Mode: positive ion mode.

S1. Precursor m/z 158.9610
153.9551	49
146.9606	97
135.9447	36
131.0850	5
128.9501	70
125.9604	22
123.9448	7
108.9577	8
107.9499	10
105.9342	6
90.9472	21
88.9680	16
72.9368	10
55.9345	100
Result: Reads as inorganic or metal-containing ion. Retention 510 s.

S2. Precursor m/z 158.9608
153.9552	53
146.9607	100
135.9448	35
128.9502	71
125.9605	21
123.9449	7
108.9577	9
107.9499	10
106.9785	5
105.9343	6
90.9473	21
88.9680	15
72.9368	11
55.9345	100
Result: Reads as inorganic or metal-containing ion. Retention 523 s.

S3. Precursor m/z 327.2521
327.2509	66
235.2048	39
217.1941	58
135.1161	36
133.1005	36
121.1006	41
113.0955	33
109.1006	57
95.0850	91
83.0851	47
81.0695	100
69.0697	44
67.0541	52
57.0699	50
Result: A weak lead: MG 16:2, C19H34O4, [M+H]+. Retention 511 s.

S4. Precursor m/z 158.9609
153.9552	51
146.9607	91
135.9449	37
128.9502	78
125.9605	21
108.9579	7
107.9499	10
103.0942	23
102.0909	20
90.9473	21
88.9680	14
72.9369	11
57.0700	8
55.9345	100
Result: Reads as inorganic or metal-containing ion. Retention 529 s.

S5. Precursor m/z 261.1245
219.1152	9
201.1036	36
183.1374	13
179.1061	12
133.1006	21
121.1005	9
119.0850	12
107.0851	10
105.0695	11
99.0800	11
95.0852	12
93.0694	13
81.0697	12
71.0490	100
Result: Tentative composition C14H17N2O3+. This spectrum alone may not be enough to confirm it. Retention 508 s.
Candidates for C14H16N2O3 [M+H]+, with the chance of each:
- 10% O=C(O)CCCNCC(=O)c1c[nH]c2ccccc12 (in silico)
- 5% N-(4-acetylphenyl)-2-(2-oxopyrrolidin-1-yl)acetamide, CC(=O)c1ccc(NC(=O)CN2CCCC2=O)cc1
- 85% something else

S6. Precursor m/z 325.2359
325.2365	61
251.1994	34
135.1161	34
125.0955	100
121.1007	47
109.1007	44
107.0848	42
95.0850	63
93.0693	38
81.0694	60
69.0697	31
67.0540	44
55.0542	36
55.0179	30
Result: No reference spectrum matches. Formula: undetermined. Fragments with one fitting formula: 121.1007 C9H13+, 109.1007 C8H13+, 95.0850 C7H11+, 81.0694 C6H9+, 67.0540 C5H7+. Retention 492 s.

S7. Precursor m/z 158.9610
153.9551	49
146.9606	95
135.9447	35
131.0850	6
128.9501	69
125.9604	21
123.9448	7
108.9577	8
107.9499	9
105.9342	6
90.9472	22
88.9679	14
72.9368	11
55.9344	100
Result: Reads as inorganic or metal-containing ion. Retention 504 s.

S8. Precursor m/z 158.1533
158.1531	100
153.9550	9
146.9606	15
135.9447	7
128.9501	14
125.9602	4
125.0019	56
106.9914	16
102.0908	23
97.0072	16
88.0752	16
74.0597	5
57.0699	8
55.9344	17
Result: Likely formula C9H19NO ([M+H]+, ion C9H20NO+). Retention 522 s.

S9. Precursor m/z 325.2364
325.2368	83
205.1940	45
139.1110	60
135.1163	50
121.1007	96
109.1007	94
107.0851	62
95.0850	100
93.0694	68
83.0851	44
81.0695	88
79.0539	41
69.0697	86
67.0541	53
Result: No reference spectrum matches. Formula: undetermined. Fragments with one fitting formula: 121.1007 C9H13+, 109.1007 C8H13+, 95.0850 C7H11+, 81.0695 C6H9+, 69.0697 C5H9+. Retention 499 s.

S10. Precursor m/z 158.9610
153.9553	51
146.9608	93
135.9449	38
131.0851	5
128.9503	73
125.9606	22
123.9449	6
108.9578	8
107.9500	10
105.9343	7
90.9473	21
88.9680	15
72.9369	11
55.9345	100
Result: Reads as inorganic or metal-containing ion. Retention 498 s.

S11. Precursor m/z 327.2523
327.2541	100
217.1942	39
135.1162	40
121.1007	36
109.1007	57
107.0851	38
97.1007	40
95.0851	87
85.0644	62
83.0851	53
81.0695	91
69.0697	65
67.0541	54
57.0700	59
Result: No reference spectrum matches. Formula: undetermined. Fragments with one fitting formula: 109.1007 C8H13+, 95.0851 C7H11+, 81.0695 C6H9+, 69.0697 C5H9+, 57.0700 C4H9+. Retention 499 s.

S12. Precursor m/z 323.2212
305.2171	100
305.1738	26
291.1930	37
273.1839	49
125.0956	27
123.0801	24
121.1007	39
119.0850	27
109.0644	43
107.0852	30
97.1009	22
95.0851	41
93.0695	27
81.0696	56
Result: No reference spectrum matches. Formula: undetermined. Fragments with one fitting formula: 121.1007 C9H13+, 107.0852 C8H11+, 95.0851 C7H11+, 93.0695 C7H9+, 81.0696 C6H9+. Retention 509 s.

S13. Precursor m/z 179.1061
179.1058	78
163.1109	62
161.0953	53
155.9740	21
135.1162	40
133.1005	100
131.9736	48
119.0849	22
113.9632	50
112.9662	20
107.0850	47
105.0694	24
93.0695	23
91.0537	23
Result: Likely formula C11H14O2 ([M+H]+, ion C11H15O2+). A better scan would help confirm this. Retention 514 s.
Candidates, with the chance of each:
- 17% Loliolide, CC1(C)CC(O)CC2(C)OC(=O)C=C12 as [M+H-H2O]+
- 3% 4a,7-dimethyl-6,8a-dihydro-5H-chromen-2-one, CC1=CC2OC(=O)C=CC2(C)CC1 as [M+H]+
- 80% something else

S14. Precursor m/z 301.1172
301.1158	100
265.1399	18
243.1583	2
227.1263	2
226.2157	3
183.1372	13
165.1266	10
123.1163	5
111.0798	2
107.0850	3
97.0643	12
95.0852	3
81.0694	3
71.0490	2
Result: Likely formula C13H23ClO4 ([M+Na]+, ion C13H23ClNaO4+). Retention 507 s.

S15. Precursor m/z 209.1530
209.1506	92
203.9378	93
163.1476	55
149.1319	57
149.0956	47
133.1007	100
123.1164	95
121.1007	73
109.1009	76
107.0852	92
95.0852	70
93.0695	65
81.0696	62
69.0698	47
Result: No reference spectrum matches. Formula: undetermined. Neutral losses: CH2O2 to 163.1476, C2H4O2 to 149.1319. Fragments with one fitting formula: 133.1007 C10H13+, 123.1164 C9H15+, 121.1007 C9H13+, 109.1009 C8H13+, 107.0852 C8H11+. Retention 527 s.

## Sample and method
Source given for the study: environmental samples
Sample metadata: extract: PPL solid-phase extraction; material: algae extract; method: laboratory 16
Data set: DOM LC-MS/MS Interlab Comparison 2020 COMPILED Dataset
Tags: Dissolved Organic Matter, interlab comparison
